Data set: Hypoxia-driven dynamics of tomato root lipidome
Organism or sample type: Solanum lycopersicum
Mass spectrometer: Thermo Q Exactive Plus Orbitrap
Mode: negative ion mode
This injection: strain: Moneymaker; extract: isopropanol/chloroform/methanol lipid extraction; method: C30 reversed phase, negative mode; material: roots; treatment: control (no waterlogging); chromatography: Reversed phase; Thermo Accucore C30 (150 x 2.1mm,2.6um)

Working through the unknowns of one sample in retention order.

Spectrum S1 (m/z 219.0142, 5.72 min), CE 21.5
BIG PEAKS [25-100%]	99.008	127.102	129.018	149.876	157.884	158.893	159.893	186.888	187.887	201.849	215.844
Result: Likely inorganic or metal-containing ion. Confidence 0.80. The spectrum may be mixed.

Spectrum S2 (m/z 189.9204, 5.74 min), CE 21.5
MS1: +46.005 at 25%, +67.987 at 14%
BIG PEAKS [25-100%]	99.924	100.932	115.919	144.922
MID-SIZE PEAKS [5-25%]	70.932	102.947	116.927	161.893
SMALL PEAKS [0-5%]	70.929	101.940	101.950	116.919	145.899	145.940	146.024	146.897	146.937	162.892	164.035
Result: Likely inorganic or metal-containing ion. Confidence 0.80.

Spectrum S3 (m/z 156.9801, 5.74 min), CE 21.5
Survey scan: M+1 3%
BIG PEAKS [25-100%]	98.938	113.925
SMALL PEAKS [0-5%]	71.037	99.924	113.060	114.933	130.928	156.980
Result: Likely inorganic or metal-containing ion. Confidence 0.80.

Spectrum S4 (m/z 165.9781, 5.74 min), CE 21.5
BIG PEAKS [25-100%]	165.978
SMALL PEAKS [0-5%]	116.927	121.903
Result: Likely inorganic or metal-containing ion. This scan alone may not settle the call. Confidence 0.78.

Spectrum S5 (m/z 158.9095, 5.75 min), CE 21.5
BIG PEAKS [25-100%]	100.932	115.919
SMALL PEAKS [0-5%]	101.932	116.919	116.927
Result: Likely inorganic or metal-containing ion. Confidence 0.80. The spectrum may be mixed.

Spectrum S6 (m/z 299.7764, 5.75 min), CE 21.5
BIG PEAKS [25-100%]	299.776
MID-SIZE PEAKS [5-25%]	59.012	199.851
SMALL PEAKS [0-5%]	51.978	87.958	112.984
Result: Likely inorganic or metal-containing ion. Confidence 0.65.

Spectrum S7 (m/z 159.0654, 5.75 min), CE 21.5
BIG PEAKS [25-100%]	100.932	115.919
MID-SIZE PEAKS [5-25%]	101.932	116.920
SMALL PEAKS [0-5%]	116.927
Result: Likely inorganic or metal-containing ion. Confidence 0.80. The spectrum may be mixed.

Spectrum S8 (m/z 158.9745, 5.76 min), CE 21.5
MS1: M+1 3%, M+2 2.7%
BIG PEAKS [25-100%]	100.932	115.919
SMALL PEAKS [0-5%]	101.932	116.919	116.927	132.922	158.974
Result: Likely inorganic or metal-containing ion. Confidence 0.80.

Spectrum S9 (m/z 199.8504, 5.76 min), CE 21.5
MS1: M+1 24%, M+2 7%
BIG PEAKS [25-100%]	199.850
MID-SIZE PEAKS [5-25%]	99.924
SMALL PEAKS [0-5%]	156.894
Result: Likely inorganic or metal-containing ion. This scan alone may not settle the call. Confidence 0.78.

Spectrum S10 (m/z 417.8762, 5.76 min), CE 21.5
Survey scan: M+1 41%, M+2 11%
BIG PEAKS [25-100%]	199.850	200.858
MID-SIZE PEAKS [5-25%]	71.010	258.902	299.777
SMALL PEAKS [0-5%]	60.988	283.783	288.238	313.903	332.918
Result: Likely inorganic or metal-containing ion. Confidence 0.80.

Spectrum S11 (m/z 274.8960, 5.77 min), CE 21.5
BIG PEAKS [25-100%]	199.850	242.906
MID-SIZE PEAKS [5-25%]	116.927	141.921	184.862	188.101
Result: Likely inorganic or metal-containing ion. Confidence 0.80.

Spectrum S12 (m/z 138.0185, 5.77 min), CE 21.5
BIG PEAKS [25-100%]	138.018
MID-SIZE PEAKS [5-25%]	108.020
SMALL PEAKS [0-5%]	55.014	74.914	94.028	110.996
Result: Likely inorganic or metal-containing ion. This scan alone may not settle the call. Confidence 0.78.

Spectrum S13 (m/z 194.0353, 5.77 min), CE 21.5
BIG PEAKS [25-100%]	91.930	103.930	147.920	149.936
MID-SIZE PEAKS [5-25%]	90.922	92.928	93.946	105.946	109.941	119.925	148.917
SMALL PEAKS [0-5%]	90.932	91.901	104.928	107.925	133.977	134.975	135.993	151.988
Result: Likely inorganic or metal-containing ion. Confidence 0.80. The spectrum may be mixed.

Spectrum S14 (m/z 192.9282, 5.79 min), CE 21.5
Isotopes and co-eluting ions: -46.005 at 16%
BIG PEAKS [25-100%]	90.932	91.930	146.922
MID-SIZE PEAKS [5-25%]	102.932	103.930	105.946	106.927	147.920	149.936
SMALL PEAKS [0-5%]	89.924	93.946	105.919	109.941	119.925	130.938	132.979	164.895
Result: Likely inorganic or metal-containing ion. Confidence 0.80.

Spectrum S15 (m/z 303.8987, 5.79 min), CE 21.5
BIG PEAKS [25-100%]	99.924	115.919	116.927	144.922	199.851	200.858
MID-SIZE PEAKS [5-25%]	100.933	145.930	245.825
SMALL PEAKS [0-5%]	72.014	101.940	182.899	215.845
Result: Likely inorganic or metal-containing ion. Confidence 0.80.

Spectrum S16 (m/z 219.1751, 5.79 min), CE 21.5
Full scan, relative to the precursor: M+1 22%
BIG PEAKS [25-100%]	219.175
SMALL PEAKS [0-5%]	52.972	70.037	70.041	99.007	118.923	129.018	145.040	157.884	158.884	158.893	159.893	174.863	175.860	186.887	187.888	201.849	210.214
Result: Likely inorganic or metal-containing ion. This scan alone may not settle the call. Confidence 0.78.
